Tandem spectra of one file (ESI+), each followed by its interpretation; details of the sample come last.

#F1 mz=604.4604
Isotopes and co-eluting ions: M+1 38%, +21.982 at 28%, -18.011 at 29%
strong [50-100%]: 334.243 [C17H36NO3S+]
medium [15-50%]: 91.948, 91.954, 124.007 [C2H6NO3S+], 253.217 [C16H29O2+], 348.257 [C18H38NO3S+], 586.449 [C33H64NO5S+ (loss of H2O)]
weak [0-15%]: 79.903, 121.851, 252.268 [C17H34N+], 270.244 [C16H32NO2+], 337.126, 352.252 [C17H38NO4S+], 461.981, 545.352
Annotation: Ion C33H66NO6S+, likely [M+H]+ of C33H65NO6S; structure open. Likely class: Fatty Acyls. Confidence 0.77. tR 6.1 min. Collision energy 27.5.

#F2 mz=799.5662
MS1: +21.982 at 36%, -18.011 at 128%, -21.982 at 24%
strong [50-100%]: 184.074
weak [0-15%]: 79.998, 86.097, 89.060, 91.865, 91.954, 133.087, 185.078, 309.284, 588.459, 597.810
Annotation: Probably PC 36:4;O, C44H80NO9P, as [M+H]+. The selected precursor is its M+1 isotope peak. Confidence 0.80. tR 6.1 min. Collision energy 27.5.

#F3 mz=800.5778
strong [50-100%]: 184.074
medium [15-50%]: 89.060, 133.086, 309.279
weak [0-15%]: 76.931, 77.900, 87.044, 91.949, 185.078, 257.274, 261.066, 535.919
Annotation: By mass alone: 89.060 C4H9O2+, 87.044 C4H7O2+. Possible markers: 89.060 (polyethylene glycol unit). The spectrum may be mixed. tR 6.1 min. Collision energy 27.5.

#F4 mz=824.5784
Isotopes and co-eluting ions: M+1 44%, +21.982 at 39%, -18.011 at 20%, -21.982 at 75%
strong [50-100%]: 184.074 [C5H15NO4P+]
weak [0-15%]: 89.060, 91.949, 91.954, 139.086, 139.911, 487.369, 539.448
Annotation: Probably PC 38:5;O, C46H82NO9P, as [M+H]+. A better scan would help confirm this. Confidence 0.75. tR 6.2 min. Collision energy 27.5.

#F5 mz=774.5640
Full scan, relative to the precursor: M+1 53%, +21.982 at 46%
strong [50-100%]: 184.074 [C5H15NO4P+]
weak [0-15%]: 86.097, 87.045, 89.060, 91.950, 133.086, 223.992, 309.277, 470.955, 507.405, 722.725
Annotation: Ion formula probably C42H81NO9P+. Confidence 0.71. tR 6.2 min. Collision energy 27.5.

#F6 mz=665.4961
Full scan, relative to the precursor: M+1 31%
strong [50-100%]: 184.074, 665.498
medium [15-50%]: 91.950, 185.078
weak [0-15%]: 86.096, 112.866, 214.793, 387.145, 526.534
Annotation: Probably PC 27:0, C35H70NO8P, as [M+H]+. The selected precursor is its M+1 isotope peak. Confidence 0.89. tR 6.3 min. Collision energy 27.5.

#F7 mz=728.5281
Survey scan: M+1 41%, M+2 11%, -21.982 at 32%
strong [50-100%]: 728.531 [C40H75NO8P+ precursor]
medium [15-50%]: 184.074 [C5H15NO4P+]
weak [0-15%]: 66.969, 80.948, 86.097 [C5H12N+], 91.952
Annotation: Probably PC 32:3, C40H74NO8P, as [M+H]+. A better scan would help confirm this. Confidence 0.86. tR 6.4 min. Collision energy 27.5.

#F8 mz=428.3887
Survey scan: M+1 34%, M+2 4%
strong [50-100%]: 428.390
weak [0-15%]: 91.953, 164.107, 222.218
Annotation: Ion formula probably C29H50NO+. This ion alone may not settle the call. tR 6.4 min. Collision energy 27.5.

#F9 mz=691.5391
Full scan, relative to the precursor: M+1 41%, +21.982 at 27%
strong [50-100%]: 184.074 [C5H15NO4P+]
weak [0-15%]: 86.097
Annotation: Probably SM 32:1;O3, C37H75N2O7P, as [M+H]+. A better scan would help confirm this. Confidence 0.75. tR 6.5 min. Collision energy 27.5.

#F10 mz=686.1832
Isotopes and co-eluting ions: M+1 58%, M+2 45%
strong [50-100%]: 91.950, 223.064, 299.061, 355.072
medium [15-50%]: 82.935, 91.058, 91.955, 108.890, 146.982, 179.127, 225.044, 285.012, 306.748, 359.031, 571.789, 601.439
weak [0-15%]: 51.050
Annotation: Reads as siloxane background ion. Confidence 0.95. tR 6.5 min. Collision energy 27.5.

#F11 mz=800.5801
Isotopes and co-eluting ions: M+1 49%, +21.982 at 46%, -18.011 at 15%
strong [50-100%]: 184.074 [C5H15NO4P+]
weak [0-15%]: 86.097 [C5H12N+], 91.949, 91.955, 104.108, 620.432
Annotation: Probably PC 36:3;O, C44H82NO9P, as [M+H]+. Confidence 0.73. tR 6.5 min. Collision energy 27.5.

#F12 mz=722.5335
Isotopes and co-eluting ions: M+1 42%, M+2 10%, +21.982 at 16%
strong [50-100%]: 184.074 [C5H15NO4P+]
weak [0-15%]: 86.097, 91.953
Annotation: Tentatively the lipid PC 30:0;O (C38H76NO9P, [M+H]+). Confidence 0.74. tR 6.5 min. Collision energy 27.5.

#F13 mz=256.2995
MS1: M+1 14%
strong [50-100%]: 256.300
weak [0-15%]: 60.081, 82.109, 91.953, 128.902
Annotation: Ion formula C17H38N+; adduct and structure open. tR 6.5 min. Collision energy 27.5.

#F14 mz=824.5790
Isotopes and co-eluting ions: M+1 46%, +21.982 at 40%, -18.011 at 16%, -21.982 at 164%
strong [50-100%]: 184.074 [C5H15NO4P+]
medium [15-50%]: 91.951
weak [0-15%]: 60.931, 89.060, 124.865, 185.077, 246.134 [C11H20NO5+], 620.426 [C32H63NO8P+], 641.512, 683.924
Annotation: Probably PC 38:5;O, C46H82NO9P, as [M+H]+. A better scan would help confirm this. Confidence 0.77. tR 6.6 min. Collision energy 27.5.

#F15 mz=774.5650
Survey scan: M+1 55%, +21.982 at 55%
strong [50-100%]: 184.074 [C5H15NO4P+]
weak [0-15%]: 57.988, 86.097 [C5H12N+], 91.952, 208.817, 420.978, 427.945, 591.435, 600.084, 742.986, 748.361
Annotation: Ion C42H81NO9P+, likely [M+H]+ of C42H80NO9P; structure open. Likely class: Glycerophospholipids. Confidence 0.83. tR 6.6 min. Collision energy 27.5.

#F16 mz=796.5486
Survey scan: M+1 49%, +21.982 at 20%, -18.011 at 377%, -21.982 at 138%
strong [50-100%]: 184.074
weak [0-15%]: 58.028 [C2H4NO+], 89.060, 91.949, 91.955, 118.883, 264.766, 354.233, 793.033
Annotation: Ion formula probably C42H80NNaO9P+. This ion alone may not settle the call. Confidence 0.75. tR 6.6 min. Collision energy 27.5.

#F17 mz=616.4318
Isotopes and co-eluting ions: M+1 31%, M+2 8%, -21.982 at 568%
strong [50-100%]: 104.107 [C5H14NO+], 557.360 [C28H55NaO7P+ (loss of C3H9N)]
medium [15-50%]: 86.097 [C5H12N+], 91.952
weak [0-15%]: 146.982 [C2H5NaO4P+], 293.799
Annotation: Ion formula probably C31H64NNaO7P+. Confidence 0.64. tR 6.6 min. Collision energy 27.5.

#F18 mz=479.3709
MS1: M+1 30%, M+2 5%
strong [50-100%]: 479.372 [C27H52NaO5+ precursor]
weak [0-15%]: 54.943, 91.948, 91.954, 184.931, 257.212 [C15H29O3+], 279.194 [C15H28NaO3+]
Annotation: Ion formula probably C27H52NaO5+. tR 6.7 min. Collision energy 27.5.

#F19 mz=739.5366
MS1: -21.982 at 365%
strong [50-100%]: 556.472
medium [15-50%]: 86.097 [C5H12N+], 680.466 [C36H68NNaO7P+ (loss of C3H9N)]
weak [0-15%]: 91.952, 136.082, 155.108 [C9H15O2+], 556.559
Annotation: Probably SM 34:2;O3, C39H77N2O7P, as [M+Na]+. Confidence 0.79. tR 6.7 min. Collision energy 27.5.

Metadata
Source: Mus musculus
Mass spectrometer: Thermo Q Exactive Orbitrap
Material: blood plasma
Treatment: vehicle
Medium: linoleic acid-enriched diet
This injection: diet: LA; chromatography: Reversed phase; Thermo Acclaim C30 (150 x 2.1mm,3um); sample source: Plasma
Data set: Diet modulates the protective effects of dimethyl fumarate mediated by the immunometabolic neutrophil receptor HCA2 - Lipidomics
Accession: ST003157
